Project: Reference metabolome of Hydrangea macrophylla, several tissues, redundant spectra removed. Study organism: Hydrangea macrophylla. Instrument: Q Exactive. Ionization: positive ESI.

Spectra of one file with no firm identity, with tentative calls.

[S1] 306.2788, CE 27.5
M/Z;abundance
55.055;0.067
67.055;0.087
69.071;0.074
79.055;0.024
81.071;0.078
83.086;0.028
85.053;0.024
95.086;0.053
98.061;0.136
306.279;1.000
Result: C20H36NO+; most likely C20H35NO as [M+H]+. No structure assigned.
Peaks:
306.279 C20H36NO+ (precursor)
98.061 C5H8NO+
95.086 C7H11+
83.086 C6H11+
81.071 C6H9+
79.055 C6H7+
69.071 C5H9+
67.055 C5H7+
55.055 C4H7+
Candidates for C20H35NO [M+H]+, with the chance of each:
2-[(8Z,11Z)-heptadeca-8,11-dienyl]-4,5-dihydro-1,3-oxazole, CCCCCC=CCC=CCCCCCCCC1=NCCO1 (0.49)
not listed (0.51)

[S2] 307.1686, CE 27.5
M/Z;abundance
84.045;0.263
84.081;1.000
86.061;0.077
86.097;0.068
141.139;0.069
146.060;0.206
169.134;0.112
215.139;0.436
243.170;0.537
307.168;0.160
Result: Tentative formulas, best first: C13H27N2O4S+ 0.84. The first would be C13H26N2O4S as [M+H]+. Under C13H27N2O4S+: fragments: 243.170 C12H23N2O3+, 215.139 C10H19N2O3+, 169.134 C9H17N2O+, 146.060 C9H8NO+, 141.139 C8H17N2+, 86.097 C5H12N+, 86.061 C4H8NO+, 84.081 C5H10N+, 84.045 C4H6NO+. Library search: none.

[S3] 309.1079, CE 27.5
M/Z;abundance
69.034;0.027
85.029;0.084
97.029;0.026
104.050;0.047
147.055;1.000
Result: [M+H]+ of C14H16N2O6; a weak lead is 2-(hydroxymethyl)-6-phthalazin-1-yloxyoxane-3,4,5-triol, OCC1OC(Oc2nncc3ccccc23)C(O)C(O)C1O or something close to it.
Peaks:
147.055 C8H7N2O+ (C6H10O5 lost)
104.050 C7H6N+
85.029 C4H5O2+
Candidates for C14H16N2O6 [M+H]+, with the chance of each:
2-(hydroxymethyl)-6-phthalazin-1-yloxyoxane-3,4,5-triol, OCC1OC(Oc2nncc3ccccc23)C(O)C(O)C1O (0.57)
not listed (0.43)
